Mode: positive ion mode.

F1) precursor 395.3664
m/z 395.3671 (100) = C29H47+ precursor | 145.1012 (44) = C11H13+ | 159.1168 (43) = C12H15+ | 81.0699 (39) = C6H9+ | 69.0700 (31) = C5H9+ | 133.1012 (27) = C10H13+ | 147.1168 (26) = C11H15+ | 95.0855 (25) = C7H11+ | 182.1178 (21) | 57.0702 (20) = C4H9+.
Annotation?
Ion C29H47+, likely [M+H-2H2O]+ of C29H50O2; structure open. (p = 0.86). It comes off at 557 s.

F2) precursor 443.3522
m/z 328.2394 (100) = C22H32O2+• | 313.2160 (18) = C21H29O2+ (C8H18O lost) | 329.2428 (15) | 152.0831 (13) = C9H12O2+• | 69.0700 (9) = C5H9+ | 426.3482 (8) | 95.0855 (7) = C7H11+ | 110.0727 (7) | 109.1013 (6) = C8H13+ | 214.1071 (6).
Annotation?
Ion formula probably C29H47O3+. This scan alone may not settle the call. (p = 0.79). It comes off at 553 s.

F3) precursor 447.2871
m/z 187.0365 (100) = C9H8NaO3+ | 447.2864 (34) = C28H40NaO3+ precursor | 214.1074 (10) | 228.0629 (7) | 188.0400 (5) | 161.1325 (3).
Best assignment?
Ion C28H40NaO3+, likely [M+Na]+ of C28H40O3; structure open. This scan alone may not settle the call. (p = 0.84). It comes off at 549 s.

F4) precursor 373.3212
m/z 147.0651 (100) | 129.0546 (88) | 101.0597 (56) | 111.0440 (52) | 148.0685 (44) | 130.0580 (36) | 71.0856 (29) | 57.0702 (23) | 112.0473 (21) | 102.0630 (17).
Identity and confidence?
By mass alone: 147.0651 C6H11O4+, 129.0546 C6H9O3+, 111.0440 C6H7O2+, 101.0597 C5H9O2+, 71.0856 C5H11+, 57.0702 C4H9+. No confident formula. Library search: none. It comes off at 558 s.

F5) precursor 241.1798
m/z 101.0597 (100) = C5H9O2+ (C9H16O lost) | 199.1159 (63) | 111.0440 (47) = C6H7O2+ (C8H18O lost) | 129.0546 (47) = C6H9O3+ (C8H16 lost) | 71.0856 (29) = C5H11+ (C9H14O3 lost) | 57.0702 (29) = C4H9+ (C10H16O3 lost) | 55.0545 (24) = C4H7+ (C10H18O3 lost) | 147.0651 (22) | 83.0491 (20) = C5H7O+ (C9H18O2 lost) | 200.1180 (14).
Identity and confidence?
[M+H-H2O]+ of C14H26O4; a weak lead is Mono(2-ethylhexyl) adipate, CCCCC(CC)COC(=O)CCCCC(=O)O or something close to it. (p = 0.51). It comes off at 555 s.

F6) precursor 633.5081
m/z 261.2213 (100) = C18H29O+ | 81.0699 (99) = C6H9+ | 95.0855 (93) = C7H11+ | 67.0544 (60) = C5H7+ | 109.1013 (57) = C8H13+ | 135.1169 (56) = C10H15+ | 121.1012 (53) | 107.0855 (45) = C8H11+ | 93.0699 (45) = C7H9+ | 69.0700 (37) = C5H9+.
Which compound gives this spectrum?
Ion formula probably C39H69O6+. It comes off at 544 s.

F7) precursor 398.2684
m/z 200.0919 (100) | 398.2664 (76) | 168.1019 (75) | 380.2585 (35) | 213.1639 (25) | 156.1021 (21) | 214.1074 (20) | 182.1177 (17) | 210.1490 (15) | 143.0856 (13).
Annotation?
Mass differences fit H2O to 380.2585. By mass alone: 156.1021 C8H14NO2+, 143.0856 C11H11+. No confident formula. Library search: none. It comes off at 546 s.

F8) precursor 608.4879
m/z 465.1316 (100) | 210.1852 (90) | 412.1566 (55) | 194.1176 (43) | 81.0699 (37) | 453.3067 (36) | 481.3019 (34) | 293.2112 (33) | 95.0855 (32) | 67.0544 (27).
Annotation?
By mass alone: 95.0855 C7H11+, 81.0699 C6H9+, 67.0544 C5H7+. No confident formula. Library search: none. It comes off at 549 s.

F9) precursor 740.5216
m/z 306.2790 (100) = C20H36NO+ | 599.5030 (19) = C39H67O4+ (C2H8NO4P lost) | 307.2824 (13) | 337.2735 (11) = C21H37O3+ | 81.0699 (9) = C6H9+ | 95.0855 (8) = C7H11+ | 67.0544 (7) = C5H7+ | 600.5067 (6) | 109.1012 (4) | 69.0700 (3).
Identity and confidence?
Ion C41H75NO8P+, likely [M+H]+ of C41H74NO8P; structure open. (p = 0.99). It comes off at 544 s.
Candidates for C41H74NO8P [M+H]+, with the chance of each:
- LNAPE 18:2/N-18:2, CCCCCC=CCC=CCCCCCCCC(=O)NCCOP(=O)(O)OCC(O)COC(=O)CCCCCCCC=CCC=CCCCCC (0.30)
- not listed (0.70)

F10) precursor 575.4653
m/z 81.0699 (100) = C6H9+ | 95.0855 (90) = C7H11+ | 67.0543 (68) = C5H7+ | 109.1012 (58) = C8H13+ | 123.1168 (41) = C9H15+ | 279.2318 (31) = C18H31O2+ | 57.0702 (22) = C4H9+ | 83.0855 (18) = C6H11+ | 71.0856 (18) = C5H11+ | 69.0700 (17) = C5H9+.
Annotation?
Ion formula probably C36H63O5+. It comes off at 554 s.

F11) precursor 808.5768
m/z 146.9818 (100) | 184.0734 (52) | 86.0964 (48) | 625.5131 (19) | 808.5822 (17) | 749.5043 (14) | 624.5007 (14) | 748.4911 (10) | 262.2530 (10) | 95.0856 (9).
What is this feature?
Mass differences fit C3H9N to 749.5043. By mass alone: 95.0856 C7H11+, 86.0964 C5H12N+. No confident formula. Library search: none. It comes off at 543 s.

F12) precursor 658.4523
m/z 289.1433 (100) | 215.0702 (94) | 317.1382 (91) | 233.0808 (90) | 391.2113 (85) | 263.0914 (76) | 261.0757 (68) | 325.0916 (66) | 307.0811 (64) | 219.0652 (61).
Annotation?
No confident formula. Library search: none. It comes off at 558 s.

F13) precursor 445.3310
m/z 343.2629 (100) = C23H35O2+ (C5H10O2 lost) | 69.0700 (89) = C5H9+ | 83.0855 (28) = C6H11+ | 214.1074 (22) | 393.3147 (20) | 81.0699 (17) = C6H9+ | 57.0702 (17) = C4H9+ | 145.1012 (16) = C11H13+ | 95.0855 (15) = C7H11+ | 344.2665 (15).
Best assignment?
Ion C28H45O4+, likely [M+H]+ of C28H44O4; structure open. (p = 0.82). It comes off at 547 s.

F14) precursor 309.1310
m/z 309.1306 (100) = C14H22NaO6+ precursor | 81.0698 (2) = C6H9+ | 291.1950 (2) | 95.0856 (2) = C7H11+ | 136.0620 (2) | 57.0701 (2) = C4H9+ | 69.0700 (1) = C5H9+ | 193.1220 (1) = C12H17O2+ (C2H5NaO4 lost) | 97.1014 (1) = C7H13+ | 83.0855 (1) = C6H11+.
Annotation?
Ion C14H22NaO6+, likely [M+Na]+ of C14H22O6; structure open. (p = 0.77). It comes off at 546 s.

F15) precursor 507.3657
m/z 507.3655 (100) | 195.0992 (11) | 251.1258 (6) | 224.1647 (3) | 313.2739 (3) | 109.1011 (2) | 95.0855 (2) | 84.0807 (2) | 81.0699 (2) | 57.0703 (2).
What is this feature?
By mass alone: 109.1011 C8H13+, 95.0855 C7H11+, 84.0807 C5H10N+, 81.0699 C6H9+, 57.0703 C4H9+. No confident formula. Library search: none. It comes off at 547 s.

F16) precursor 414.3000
m/z 214.1074 (100) | 414.2998 (64) = C26H40NO3+ precursor | 396.2894 (44) = C26H38NO2+ (H2O lost) | 170.1176 (39) = C9H16NO2+ | 196.1333 (15) = C11H18NO2+ | 182.1177 (14) = C10H16NO2+ | 215.1108 (13) | 187.1482 (11) = C14H19+ | 219.2108 (11) = C16H27+ (C10H13NO3 lost) | 196.0967 (10) = C10H14NO3+.
Which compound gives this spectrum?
Ion C26H40NO3+, likely [M+H]+ of C26H39NO3; structure open. (p = 0.99). It comes off at 549 s.
Candidates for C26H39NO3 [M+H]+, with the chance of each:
- CC=C(C)C1C=CC2CC(C)CC(C)C2C1C(O)=C1C(=O)C(C(C)CC)N(C)C1=O (0.28)
- Trichobotrysin E, CC=C(C)C1C(C)=CC2CCCC(C)C2C1C(O)=C1C(=O)C(C(C)CC)N(C)C1=O (0.17)
- not listed (0.55)

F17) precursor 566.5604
m/z 566.5614 (100) = C35H72N3O2+ precursor | 184.1696 (99) = C11H22NO+ | 366.3727 (8) = C24H48NO+ | 185.1730 (6) | 127.1117 (5) = C8H15O+ | 170.1539 (4) | 72.0808 (3).
Annotation?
Ion C35H72N3O2+, likely [M+H]+ of C35H71N3O2; structure open. (p = 0.88). It comes off at 555 s.
Candidates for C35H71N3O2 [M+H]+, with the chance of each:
- CCCCCCCCCCCCCCCCCCCC(=O)NCCCCNCCCNC(=O)CCCCCCC (in silico) (0.14)
- not listed (0.86)

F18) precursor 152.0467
m/z 111.0201 (100) = C4H8KO+ (C2H3N lost) | 88.0042 (35) | 112.0177 (28) | 89.0018 (9) | 97.0095 (9) | 115.9639 (8) | 100.0141 (6) | 138.9799 (4) | 133.9745 (4) | 78.9987 (4).
What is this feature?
Ion formula probably C6H11KNO+. Another ion of the same compound would help confirm this. (p = 0.62). It comes off at 550 s.

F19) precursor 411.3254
m/z 411.3252 (100) = C28H43O2+ precursor | 69.0699 (57) = C5H9+ | 214.1072 (57) | 182.1175 (42) | 268.1820 (30) = C19H24O+• | 393.3147 (25) = C28H41O+ (H2O lost) | 83.0855 (21) = C6H11+ | 394.2731 (19) | 125.1325 (13) = C9H17+ | 269.1888 (13).
Identity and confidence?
Composition C28H43O2+; not identified further. This scan alone may not settle the call. (p = 0.93). It comes off at 553 s.
Candidates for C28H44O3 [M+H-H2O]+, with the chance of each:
- Ergosterol peroxide, CC(C)C(C)C=CC(C)C1CCC2C1(C)CCC1C23C=CC2(CC(O)CCC12C)OO3 (0.07)
- CC(C)C(C)C=CC(C)C1CCC2C(=CC3OOCC4=C3CC(O)CC4)CCCC21C (0.04)
- not listed (0.89)

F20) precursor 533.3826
m/z 177.0545 (100) = C10H9O3+ | 533.3788 (24) = C32H53O6+ precursor | 145.0283 (17) = C9H5O2+ | 308.2947 (6) | 178.0582 (4) | 251.1269 (4) | 95.0855 (4) | 81.0699 (3) | 186.0546 (3).
What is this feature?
Ion C32H53O6+, likely [M+H]+ of C32H52O6; structure open. This scan alone may not settle the call. (p = 0.90). It comes off at 553 s.

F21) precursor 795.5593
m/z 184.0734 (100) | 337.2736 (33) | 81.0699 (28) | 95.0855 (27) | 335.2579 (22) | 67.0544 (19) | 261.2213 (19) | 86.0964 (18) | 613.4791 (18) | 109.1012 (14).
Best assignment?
By mass alone: 109.1012 C8H13+, 95.0855 C7H11+, 86.0964 C5H12N+, 81.0699 C6H9+, 67.0544 C5H7+. No confident formula. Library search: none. It comes off at 544 s.

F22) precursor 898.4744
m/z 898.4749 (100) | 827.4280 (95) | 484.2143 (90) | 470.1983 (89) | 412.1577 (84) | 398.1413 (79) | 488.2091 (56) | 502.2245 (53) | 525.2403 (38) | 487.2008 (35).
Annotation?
No confident formula. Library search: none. It comes off at 556 s.

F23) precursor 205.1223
m/z 205.1223 (100) = C13H17O2+ precursor | 188.0342 (14) | 190.0989 (10) = C12H14O2+• | 187.1118 (9) = C13H15O+ (H2O lost) | 149.0961 (8) = C10H13O+ (C3H4O lost) | 177.1274 (6) = C12H17O+ (CO lost) | 149.1326 (5) = C11H17+ (C2O2 lost) | 159.1167 (4) = C12H15+ (CH2O2 lost) | 135.1168 (4) = C10H15+ (C3H2O2 lost) | 105.0698 (3) = C8H9+ (C5H8O2 lost).
What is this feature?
Composition C13H17O2+; not identified further. (p = 0.97). It comes off at 545 s.
Candidates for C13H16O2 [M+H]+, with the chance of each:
- 2,5,7,8-tetramethyl-2H-chromen-6-ol, Cc1c(C)c2c(c(C)c1O)C=CC(C)O2 (0.26)
- not listed (0.74)

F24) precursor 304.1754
m/z 113.0597 (100) = C6H9O2+ (C8H17NO4 lost) | 135.1168 (11) = C10H15+ (C4H11NO6 lost) | 121.1011 (8) | 95.0855 (8) = C7H11+ | 81.0699 (8) = C6H9+ | 149.1324 (6) = C11H17+ (C3H9NO6 lost) | 109.1012 (5) = C8H13+ (C6H13NO6 lost) | 107.0855 (5) = C8H11+ (C6H15NO6 lost) | 93.0699 (5) = C7H9+ | 67.0543 (4).
Identity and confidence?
Tentatively C=C(C)C(=O)OCCOCCOCCOC(=O)C(=C)C (C14H22O6, [M+NH4]+). (p = 0.68). It comes off at 553 s.
Candidates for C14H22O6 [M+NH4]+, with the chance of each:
- C=C(C)C(=O)OCCOCCOCCOC(=O)C(=C)C (0.68)
- not listed (0.32)

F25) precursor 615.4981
m/z 335.2180 (100) | 81.0699 (91) = C6H9+ | 95.0855 (87) = C7H11+ | 67.0543 (64) = C5H7+ | 109.1012 (51) = C8H13+ | 121.1011 (47) | 93.0699 (43) = C7H9+ | 107.0855 (41) = C8H11+ | 69.0700 (40) = C5H9+ | 337.2727 (35).
Which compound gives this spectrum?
Composition C39H67O5+; not identified further. Class: Glycerolipids. (p = 0.99). It comes off at 552 s.

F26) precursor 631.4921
m/z 337.2734 (100) = C21H37O3+ | 81.0699 (28) = C6H9+ | 95.0855 (23) = C7H11+ | 67.0543 (20) = C5H7+ | 69.0700 (13) = C5H9+ | 109.1012 (13) = C8H13+ | 93.0699 (13) = C7H9+ | 338.2769 (12) | 121.1011 (10) | 123.1168 (10) = C9H15+.
Best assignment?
Ion formula probably C39H67O6+. It comes off at 552 s.

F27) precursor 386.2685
m/z 386.2684 (100) = C24H36NO3+ precursor | 214.1073 (95) | 368.2581 (61) = C24H34NO2+ (H2O lost) | 170.1176 (46) = C9H16NO2+ | 173.1324 (29) = C13H17+ | 196.1332 (26) = C11H18NO2+ (C13H18O lost) | 191.1795 (16) = C14H23+ (C10H13NO3 lost) | 175.1481 (10) = C13H19+ | 369.2613 (10) | 196.0966 (8) = C10H14NO3+ (C14H22 lost).
What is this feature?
Ion C24H36NO3+, likely [M+H]+ of C24H35NO3; structure open. (p = 0.92). It comes off at 558 s.

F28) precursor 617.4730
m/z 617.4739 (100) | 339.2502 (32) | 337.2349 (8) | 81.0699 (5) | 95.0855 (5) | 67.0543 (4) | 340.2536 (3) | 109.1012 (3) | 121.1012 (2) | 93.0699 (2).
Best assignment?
By mass alone: 109.1012 C8H13+, 95.0855 C7H11+, 93.0699 C7H9+, 81.0699 C6H9+, 67.0543 C5H7+. No confident formula. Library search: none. It comes off at 550 s.

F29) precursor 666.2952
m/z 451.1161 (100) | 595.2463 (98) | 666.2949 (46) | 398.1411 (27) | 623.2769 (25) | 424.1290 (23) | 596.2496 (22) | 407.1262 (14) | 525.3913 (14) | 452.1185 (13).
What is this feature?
No confident formula. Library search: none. It comes off at 545 s.

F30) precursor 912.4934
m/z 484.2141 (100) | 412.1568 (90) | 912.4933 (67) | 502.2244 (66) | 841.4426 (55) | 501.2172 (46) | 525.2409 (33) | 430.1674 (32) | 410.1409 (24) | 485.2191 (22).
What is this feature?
No confident formula. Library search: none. It comes off at 552 s.

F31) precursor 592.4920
m/z 279.2317 (100) = C18H31O2+ | 95.0855 (94) = C7H11+ | 81.0699 (91) = C6H9+ | 109.1012 (67) = C8H13+ | 67.0544 (57) = C5H7+ | 123.1168 (51) = C9H15+ | 315.1927 (51) | 137.1325 (26) = C10H17+ | 309.2981 (21) | 69.0699 (18) = C5H9+.
What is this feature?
Ion C36H66NO5+, likely [M+NH4]+ of C36H62O5; structure open. (p = 0.88). It comes off at 555 s.

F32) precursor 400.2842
m/z 400.2849 (100) = C25H38NO3+ precursor | 200.0918 (76) | 382.2743 (73) = C25H36NO2+ (H2O lost) | 156.1019 (56) = C8H14NO2+ | 201.1638 (32) = C15H21+ (C10H17NO3 lost) | 187.1482 (23) = C14H19+ | 203.1795 (19) = C15H23+ (C10H15NO3 lost) | 182.1176 (19) = C10H16NO2+ | 168.1019 (17) = C9H14NO2+ | 219.2107 (16) = C16H27+ (C9H11NO3 lost).
What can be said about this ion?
Ion C25H38NO3+, likely [M+H]+ of C25H37NO3; structure open. (p = 0.92). It comes off at 544 s.
Candidates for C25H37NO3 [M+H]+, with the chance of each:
- CC=C(C)C1C(C)=CC2CCCC(C)C2C1C(=O)C1=C(O)C(C(C)C)N(C)C1=O (0.42)
- CC=C(C)C1C(C)=CC2CCCC(C)C2C1C(O)=C1C(=O)NC(C(C)CC)C1=O (in silico) (0.04)
- not listed (0.54)

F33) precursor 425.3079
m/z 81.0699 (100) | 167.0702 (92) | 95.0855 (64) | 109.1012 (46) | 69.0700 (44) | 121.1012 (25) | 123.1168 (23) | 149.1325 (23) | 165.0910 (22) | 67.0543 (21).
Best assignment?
By mass alone: 149.1325 C11H17+, 123.1168 C9H15+, 109.1012 C8H13+, 95.0855 C7H11+, 81.0699 C6H9+, 69.0700 C5H9+, 67.0543 C5H7+. Candidate ion formulas, none certain: C25H45O3S+ (97% of fragment height). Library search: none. It comes off at 550 s.

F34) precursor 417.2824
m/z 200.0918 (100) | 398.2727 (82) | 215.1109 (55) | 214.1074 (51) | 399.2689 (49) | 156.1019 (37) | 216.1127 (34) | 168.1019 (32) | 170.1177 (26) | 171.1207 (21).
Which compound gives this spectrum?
Ion C25H38NO4+, likely [M+H]+ of C25H37NO4; structure open. The selected precursor is its M+1 isotope peak. (p = 0.87). It comes off at 544 s.

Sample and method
Organism: Alternaria
MS platform: Q Exactive
Preparation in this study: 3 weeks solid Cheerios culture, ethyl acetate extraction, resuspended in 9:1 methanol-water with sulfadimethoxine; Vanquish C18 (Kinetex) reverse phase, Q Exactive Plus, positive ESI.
Sample metadata: time: 3 weeks; extract: ethyl acetate; method: C18 reverse phase, positive ESI, Q Exactive; material: fungal culture extract
Data set: Chemical and Genetic Fungal Diversity
